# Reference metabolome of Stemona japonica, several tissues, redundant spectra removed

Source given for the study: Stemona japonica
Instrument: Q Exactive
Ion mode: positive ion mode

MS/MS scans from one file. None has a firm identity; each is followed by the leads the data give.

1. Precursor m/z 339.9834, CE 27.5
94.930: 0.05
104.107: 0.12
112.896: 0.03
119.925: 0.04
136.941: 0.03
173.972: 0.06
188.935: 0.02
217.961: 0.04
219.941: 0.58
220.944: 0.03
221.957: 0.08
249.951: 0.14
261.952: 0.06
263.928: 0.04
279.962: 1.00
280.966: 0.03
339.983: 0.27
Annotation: Reads as inorganic or metal-containing ion.

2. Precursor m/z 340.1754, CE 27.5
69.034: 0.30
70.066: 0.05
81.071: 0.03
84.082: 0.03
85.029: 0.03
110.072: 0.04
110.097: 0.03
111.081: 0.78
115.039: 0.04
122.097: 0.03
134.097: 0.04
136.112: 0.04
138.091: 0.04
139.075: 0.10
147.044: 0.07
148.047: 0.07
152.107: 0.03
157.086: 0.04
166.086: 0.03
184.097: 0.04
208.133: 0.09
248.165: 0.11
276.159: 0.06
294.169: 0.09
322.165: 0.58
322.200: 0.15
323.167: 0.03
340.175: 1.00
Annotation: Likely formula C17H25NO6 ([M+H]+, ion C17H26NO6+).
Fragment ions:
m/z 340.175 C17H26NO6+ precursor
m/z 322.165 C17H24NO5+ loss of H2O
m/z 294.169 C16H24NO4+ loss of CH2O2
m/z 276.159 C16H22NO3+ loss of CH2O2 + H2O
m/z 248.165 C15H22NO2+ loss of C2H4O4
m/z 208.133 C12H18NO2+
m/z 184.097 C9H14NO3+
m/z 166.086 C9H12NO2+
m/z 157.086 C8H13O3+
m/z 147.044 C9H7O2+
m/z 139.075 C8H11O2+
m/z 138.091 C8H12NO+
m/z 136.112 C9H14N+
m/z 134.097 C9H12N+
m/z 115.039 C5H7O3+
m/z 111.081 C7H11O+
m/z 70.066 C4H8N+
m/z 69.034 C4H5O+

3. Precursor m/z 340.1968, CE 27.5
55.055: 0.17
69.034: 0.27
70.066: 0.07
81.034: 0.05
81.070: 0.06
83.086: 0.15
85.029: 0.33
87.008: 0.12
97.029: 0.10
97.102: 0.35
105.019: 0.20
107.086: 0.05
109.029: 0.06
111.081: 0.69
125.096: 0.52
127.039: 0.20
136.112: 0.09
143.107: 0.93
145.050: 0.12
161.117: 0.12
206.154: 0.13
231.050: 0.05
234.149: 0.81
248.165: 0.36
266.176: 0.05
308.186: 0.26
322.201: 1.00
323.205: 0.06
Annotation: By mass alone: 161.117 C8H17O3+, 143.107 C8H15O2+, 136.112 C9H14N+, 127.039 C6H7O3+, 125.096 C8H13O+, 111.081 C7H11O+, 109.029 C6H5O2+, 107.086 C8H11+, 105.019 C3H5O4+, 97.102 C7H13+, 97.029 C5H5O2+, 87.008 C3H3O3+, 85.029 C4H5O2+, 83.086 C6H11+, 81.070 C6H9+.

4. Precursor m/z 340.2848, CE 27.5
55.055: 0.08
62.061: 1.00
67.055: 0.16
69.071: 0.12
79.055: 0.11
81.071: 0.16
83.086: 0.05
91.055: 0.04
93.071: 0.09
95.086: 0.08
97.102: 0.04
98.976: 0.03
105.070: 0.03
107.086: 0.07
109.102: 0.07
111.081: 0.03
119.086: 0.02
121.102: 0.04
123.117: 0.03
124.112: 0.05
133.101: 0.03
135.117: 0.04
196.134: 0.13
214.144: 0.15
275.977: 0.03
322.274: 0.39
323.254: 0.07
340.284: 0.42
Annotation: Likely formula C20H37NO3 ([M+H]+, ion C20H38NO3+).
Fragment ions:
m/z 340.284 C20H38NO3+ precursor
m/z 322.274 C20H36NO2+ loss of H2O
m/z 214.144 C11H20NO3+
m/z 196.134 C11H18NO2+
m/z 124.112 C8H14N+
m/z 109.102 C8H13+
m/z 107.086 C8H11+
m/z 97.102 C7H13+
m/z 95.086 C7H11+
m/z 93.071 C7H9+
m/z 83.086 C6H11+
m/z 81.071 C6H9+
m/z 79.055 C6H7+
m/z 69.071 C5H9+
m/z 67.055 C5H7+
m/z 62.061 C2H8NO+
m/z 55.055 C4H7+

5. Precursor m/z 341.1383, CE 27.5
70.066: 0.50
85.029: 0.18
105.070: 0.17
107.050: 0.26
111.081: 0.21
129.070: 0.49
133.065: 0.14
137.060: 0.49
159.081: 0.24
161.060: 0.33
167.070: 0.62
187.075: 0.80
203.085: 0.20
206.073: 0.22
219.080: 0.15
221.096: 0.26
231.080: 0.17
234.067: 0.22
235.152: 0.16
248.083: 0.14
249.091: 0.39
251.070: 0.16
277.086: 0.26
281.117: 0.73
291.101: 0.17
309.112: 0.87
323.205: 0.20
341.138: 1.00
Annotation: Precursor loses CH4O to 309.112, C2H4O2 to 281.117. By mass alone: 167.070 C9H11O3+, 129.070 C10H9+, 111.081 C7H11O+, 107.050 C7H7O+, 105.070 C8H9+, 85.029 C4H5O2+.

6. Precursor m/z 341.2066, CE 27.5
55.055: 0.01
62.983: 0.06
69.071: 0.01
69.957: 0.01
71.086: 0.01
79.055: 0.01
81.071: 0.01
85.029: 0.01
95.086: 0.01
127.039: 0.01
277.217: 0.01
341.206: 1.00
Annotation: By mass alone: 127.039 C6H7O3+, 95.086 C7H11+, 85.029 C4H5O2+, 79.055 C6H7+, 71.086 C5H11+.

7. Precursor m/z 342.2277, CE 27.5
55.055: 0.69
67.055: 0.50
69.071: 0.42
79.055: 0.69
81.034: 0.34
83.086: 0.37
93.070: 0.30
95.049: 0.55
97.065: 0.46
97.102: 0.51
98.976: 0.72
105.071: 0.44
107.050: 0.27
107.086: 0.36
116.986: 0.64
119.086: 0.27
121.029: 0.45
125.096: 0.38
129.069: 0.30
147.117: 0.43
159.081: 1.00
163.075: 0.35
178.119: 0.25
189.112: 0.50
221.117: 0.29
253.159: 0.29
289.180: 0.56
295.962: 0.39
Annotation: Likely formula C18H28O5 ([M+NH4]+, ion C18H32NO5+).
Fragment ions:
m/z 289.180 C18H25O3+ loss of 2 H2O + NH3
m/z 253.159 C18H21O+ loss of H11NO4
m/z 189.112 C9H17O4+
m/z 163.075 C10H11O2+
m/z 159.081 C11H11O+
m/z 147.117 C11H15+
m/z 129.069 C10H9+
m/z 125.096 C8H13O+
m/z 121.029 C7H5O2+
m/z 119.086 C9H11+
m/z 107.086 C8H11+
m/z 107.050 C7H7O+
m/z 97.102 C7H13+
m/z 97.065 C6H9O+
m/z 95.049 C6H7O+
m/z 93.070 C7H9+
m/z 83.086 C6H11+
m/z 81.034 C5H5O+
m/z 79.055 C6H7+
m/z 69.071 C5H9+
m/z 67.055 C5H7+
m/z 55.055 C4H7+

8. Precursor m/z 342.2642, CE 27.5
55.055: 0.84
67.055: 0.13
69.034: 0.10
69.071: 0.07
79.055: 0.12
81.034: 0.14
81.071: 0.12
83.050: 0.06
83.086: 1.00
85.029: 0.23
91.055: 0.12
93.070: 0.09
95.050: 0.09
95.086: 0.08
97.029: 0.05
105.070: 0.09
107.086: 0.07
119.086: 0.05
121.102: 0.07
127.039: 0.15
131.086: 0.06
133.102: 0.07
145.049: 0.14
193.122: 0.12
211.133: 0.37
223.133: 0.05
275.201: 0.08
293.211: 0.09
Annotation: By mass alone: 145.049 C6H9O4+, 133.102 C10H13+, 131.086 C10H11+, 127.039 C6H7O3+, 121.102 C9H13+, 107.086 C8H11+, 105.070 C8H9+, 95.086 C7H11+, 95.050 C6H7O+, 93.070 C7H9+.

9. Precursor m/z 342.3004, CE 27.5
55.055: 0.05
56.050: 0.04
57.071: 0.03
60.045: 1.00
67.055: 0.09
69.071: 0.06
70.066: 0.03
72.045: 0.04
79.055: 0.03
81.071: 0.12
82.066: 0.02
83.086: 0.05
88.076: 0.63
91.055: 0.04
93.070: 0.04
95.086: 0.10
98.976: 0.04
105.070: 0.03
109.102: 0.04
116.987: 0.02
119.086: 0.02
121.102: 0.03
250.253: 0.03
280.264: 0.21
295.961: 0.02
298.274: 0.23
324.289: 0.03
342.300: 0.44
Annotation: Tentative composition C20H40NO3+.
Fragment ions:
m/z 342.300 C20H40NO3+ precursor
m/z 298.274 C18H36NO2+ loss of C2H4O
m/z 280.264 C18H34NO+ loss of C2H6O2
m/z 95.086 C7H11+
m/z 93.070 C7H9+
m/z 91.055 C7H7+
m/z 88.076 C4H10NO+
m/z 83.086 C6H11+
m/z 81.071 C6H9+
m/z 69.071 C5H9+
m/z 67.055 C5H7+
m/z 60.045 C2H6NO+
m/z 55.055 C4H7+

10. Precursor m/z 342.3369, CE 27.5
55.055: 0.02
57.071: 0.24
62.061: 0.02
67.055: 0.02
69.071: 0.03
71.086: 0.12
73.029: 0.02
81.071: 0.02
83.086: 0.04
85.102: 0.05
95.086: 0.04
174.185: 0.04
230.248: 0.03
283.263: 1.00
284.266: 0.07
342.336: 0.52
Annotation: Likely hexadecanoylcholine, CCCCCCCCCCCCCCCC(=O)OCC[N+](C)(C)C or a close isomer (C21H44NO2, [M]+). Likely class: Organonitrogen compounds.
Fragment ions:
m/z 342.336 C21H44NO2+ precursor
m/z 283.263 C18H35O2+ loss of C3H9N
m/z 174.185 C10H24NO+
m/z 85.102 C6H13+
m/z 71.086 C5H11+
m/z 57.071 C4H9+
Structure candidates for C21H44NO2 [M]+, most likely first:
hexadecanoylcholine, CCCCCCCCCCCCCCCC(=O)OCC[N+](C)(C)C 0.70
not listed 0.30

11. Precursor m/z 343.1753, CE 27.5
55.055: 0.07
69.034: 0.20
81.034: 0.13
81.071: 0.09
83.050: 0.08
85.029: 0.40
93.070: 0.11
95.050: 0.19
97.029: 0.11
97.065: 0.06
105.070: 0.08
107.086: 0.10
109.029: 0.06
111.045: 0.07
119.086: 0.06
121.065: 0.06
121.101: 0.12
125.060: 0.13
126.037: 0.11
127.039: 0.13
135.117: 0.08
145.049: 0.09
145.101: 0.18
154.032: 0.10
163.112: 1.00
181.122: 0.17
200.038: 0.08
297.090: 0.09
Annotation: Likely formula C17H26O7 ([M+H]+, ion C17H27O7+).
Fragment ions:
m/z 181.122 C11H17O2+
m/z 163.112 C11H15O+
m/z 145.101 C11H13+
m/z 145.049 C6H9O4+
m/z 135.117 C10H15+
m/z 127.039 C6H7O3+
m/z 125.060 C7H9O2+
m/z 121.101 C9H13+
m/z 121.065 C8H9O+
m/z 119.086 C9H11+
m/z 111.045 C6H7O2+
m/z 109.029 C6H5O2+
m/z 107.086 C8H11+
m/z 105.070 C8H9+
m/z 97.065 C6H9O+
m/z 97.029 C5H5O2+
m/z 95.050 C6H7O+
m/z 93.070 C7H9+
m/z 85.029 C4H5O2+
m/z 83.050 C5H7O+
m/z 81.071 C6H9+
m/z 81.034 C5H5O+
m/z 69.034 C4H5O+
m/z 55.055 C4H7+
Structure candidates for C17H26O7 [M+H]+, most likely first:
Jasmolone glucoside, CCC=CCC1=C(C)C(OC2OC(CO)C(O)C(O)C2O)CC1=O 0.13
not listed 0.87

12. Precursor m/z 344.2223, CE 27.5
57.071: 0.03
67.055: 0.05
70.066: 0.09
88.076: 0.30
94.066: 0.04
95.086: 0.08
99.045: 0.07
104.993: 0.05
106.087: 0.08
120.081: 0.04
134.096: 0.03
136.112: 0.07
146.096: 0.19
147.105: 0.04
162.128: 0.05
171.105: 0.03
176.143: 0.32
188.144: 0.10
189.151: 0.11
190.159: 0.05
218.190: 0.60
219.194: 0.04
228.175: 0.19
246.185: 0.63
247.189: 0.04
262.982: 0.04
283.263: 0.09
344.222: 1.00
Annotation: Likely formula C21H29NO3 ([M+H]+, ion C21H30NO3+).
Fragment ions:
m/z 344.222 C21H30NO3+ precursor
m/z 246.185 C16H24NO+ loss of C5H6O2
m/z 228.175 C16H22N+
m/z 218.190 C15H24N+
m/z 190.159 C13H20N+
m/z 189.151 C13H19N+•
m/z 188.144 C13H18N+
m/z 176.143 C12H18N+
m/z 162.128 C11H16N+
m/z 146.096 C10H12N+
m/z 136.112 C9H14N+
m/z 134.096 C9H12N+
m/z 120.081 C8H10N+
m/z 106.087 C4H12NO2+
m/z 99.045 C5H7O2+
m/z 95.086 C7H11+
m/z 94.066 C6H8N+
m/z 88.076 C4H10NO+
m/z 70.066 C4H8N+
m/z 67.055 C5H7+
m/z 57.071 C4H9+

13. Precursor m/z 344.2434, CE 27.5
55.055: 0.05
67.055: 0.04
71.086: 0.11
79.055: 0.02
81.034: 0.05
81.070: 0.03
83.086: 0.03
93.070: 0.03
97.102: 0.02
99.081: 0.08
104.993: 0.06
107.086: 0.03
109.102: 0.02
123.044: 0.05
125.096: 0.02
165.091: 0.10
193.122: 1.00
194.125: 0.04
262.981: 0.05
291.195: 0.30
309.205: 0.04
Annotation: Tentative composition C18H34NO5+. Much of the strong signal is not assigned to this ion.

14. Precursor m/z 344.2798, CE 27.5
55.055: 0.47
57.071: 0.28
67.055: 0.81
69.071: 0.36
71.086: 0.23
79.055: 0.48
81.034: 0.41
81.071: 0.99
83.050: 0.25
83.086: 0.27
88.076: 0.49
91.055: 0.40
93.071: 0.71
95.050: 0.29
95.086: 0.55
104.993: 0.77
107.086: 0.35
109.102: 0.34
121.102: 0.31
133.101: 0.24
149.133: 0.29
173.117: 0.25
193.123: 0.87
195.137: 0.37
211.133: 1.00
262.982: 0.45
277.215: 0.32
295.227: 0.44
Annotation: The ion is C19H38NO4+.
Fragment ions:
m/z 295.227 C18H31O3+ loss of CH7NO
m/z 173.117 C9H17O3+
m/z 149.133 C11H17+
m/z 133.101 C10H13+
m/z 121.102 C9H13+
m/z 109.102 C8H13+
m/z 107.086 C8H11+
m/z 95.086 C7H11+
m/z 95.050 C6H7O+
m/z 93.071 C7H9+
m/z 91.055 C7H7+
m/z 83.086 C6H11+
m/z 83.050 C5H7O+
m/z 81.071 C6H9+
m/z 81.034 C5H5O+
m/z 79.055 C6H7+
m/z 71.086 C5H11+
m/z 69.071 C5H9+
m/z 67.055 C5H7+
m/z 57.071 C4H9+
m/z 55.055 C4H7+

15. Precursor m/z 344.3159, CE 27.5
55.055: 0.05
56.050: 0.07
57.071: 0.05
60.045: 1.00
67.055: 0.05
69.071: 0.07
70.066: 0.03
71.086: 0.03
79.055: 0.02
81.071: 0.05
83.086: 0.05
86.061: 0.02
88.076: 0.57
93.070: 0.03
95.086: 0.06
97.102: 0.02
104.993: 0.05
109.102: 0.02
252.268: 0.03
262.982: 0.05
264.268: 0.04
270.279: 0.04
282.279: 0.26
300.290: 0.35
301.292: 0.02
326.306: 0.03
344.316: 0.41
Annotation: Likely formula C20H41NO3 ([M+H]+, ion C20H42NO3+).
Fragment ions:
m/z 344.316 C20H42NO3+ precursor
m/z 300.290 C18H38NO2+ loss of C2H4O
m/z 282.279 C18H36NO+ loss of C2H6O2
m/z 95.086 C7H11+
m/z 88.076 C4H10NO+
m/z 83.086 C6H11+
m/z 81.071 C6H9+
m/z 69.071 C5H9+
m/z 67.055 C5H7+
m/z 60.045 C2H6NO+
m/z 57.071 C4H9+
m/z 56.050 C3H6N+
m/z 55.055 C4H7+
Structure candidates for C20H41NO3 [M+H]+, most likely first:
4-(hydroxymethyl)-2-methyl-6-tetradecyl-1,3-oxazinan-5-ol, CCCCCCCCCCCCCCC1OC(C)NC(CO)C1O 0.39
not listed 0.61

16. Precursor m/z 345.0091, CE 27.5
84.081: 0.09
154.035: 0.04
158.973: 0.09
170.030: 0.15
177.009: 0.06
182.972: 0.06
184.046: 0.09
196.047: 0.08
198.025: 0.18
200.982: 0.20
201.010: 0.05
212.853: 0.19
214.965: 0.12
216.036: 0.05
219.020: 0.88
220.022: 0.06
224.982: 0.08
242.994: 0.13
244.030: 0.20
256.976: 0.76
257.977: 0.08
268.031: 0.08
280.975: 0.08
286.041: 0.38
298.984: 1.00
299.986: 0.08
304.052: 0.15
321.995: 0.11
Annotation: Likely calcium adduct ion: CaC13H11N3O4S+.

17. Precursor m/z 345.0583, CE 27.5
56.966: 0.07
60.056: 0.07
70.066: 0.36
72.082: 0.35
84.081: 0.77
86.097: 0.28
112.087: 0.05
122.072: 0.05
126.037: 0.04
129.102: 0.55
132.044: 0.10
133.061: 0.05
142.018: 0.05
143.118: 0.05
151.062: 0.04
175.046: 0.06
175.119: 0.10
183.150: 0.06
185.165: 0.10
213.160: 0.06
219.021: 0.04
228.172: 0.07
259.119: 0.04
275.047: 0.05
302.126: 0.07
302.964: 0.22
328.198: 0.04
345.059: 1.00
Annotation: By mass alone: 143.118 C7H15N2O+, 129.102 C6H13N2O+, 112.087 C5H10N3+.

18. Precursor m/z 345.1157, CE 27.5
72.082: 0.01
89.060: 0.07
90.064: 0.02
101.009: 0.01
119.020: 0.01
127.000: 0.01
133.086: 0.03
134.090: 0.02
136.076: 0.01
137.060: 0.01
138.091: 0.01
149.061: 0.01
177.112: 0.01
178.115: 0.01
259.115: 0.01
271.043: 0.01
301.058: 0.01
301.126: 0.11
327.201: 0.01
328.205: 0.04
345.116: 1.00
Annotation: Precursor loses CO2 to 301.126, C3H2O3 to 259.115. By mass alone: 138.091 C8H12NO+, 133.086 C6H13O3+. Possible markers: 133.086 (polyethylene glycol unit).

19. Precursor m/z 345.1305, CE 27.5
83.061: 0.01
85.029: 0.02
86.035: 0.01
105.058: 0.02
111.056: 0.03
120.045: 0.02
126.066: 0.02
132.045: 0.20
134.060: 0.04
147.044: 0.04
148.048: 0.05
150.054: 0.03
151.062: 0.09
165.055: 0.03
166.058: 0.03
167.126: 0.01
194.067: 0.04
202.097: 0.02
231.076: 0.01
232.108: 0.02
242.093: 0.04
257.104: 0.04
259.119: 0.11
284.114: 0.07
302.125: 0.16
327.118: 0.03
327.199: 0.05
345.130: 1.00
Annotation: Precursor loses HNCO to 302.125. Ranked ion formulas (unconfirmed): C15H17N6O4+ (score 0.68, explains 84%); C15H25N2O3S2+ (score 0.17, explains 71%). Top candidate: [M+H]+ of C15H16N6O4. Under C15H17N6O4+: assigned ions: 302.125 C14H16N5O3+, 284.114 C14H14N5O2+, 259.119 C13H15N4O2+, 257.104 C13H13N4O2+, 242.093 C13H12N3O2+, 232.108 C12H14N3O2+, 231.076 C12H11N2O3+, 202.097 C11H12N3O+, 194.067 C7H8N5O2+, 165.055 C9H9O3+, 151.062 C6H7N4O+, 150.054 C8H8NO2+, 147.044 C9H7O2+, 134.060 C8H8NO+, 132.045 C8H6NO+, 126.066 C5H8N3O+, 120.045 C7H6NO+, 111.056 C5H7N2O+, 85.029 C4H5O2+, 83.061 C4H7N2+.
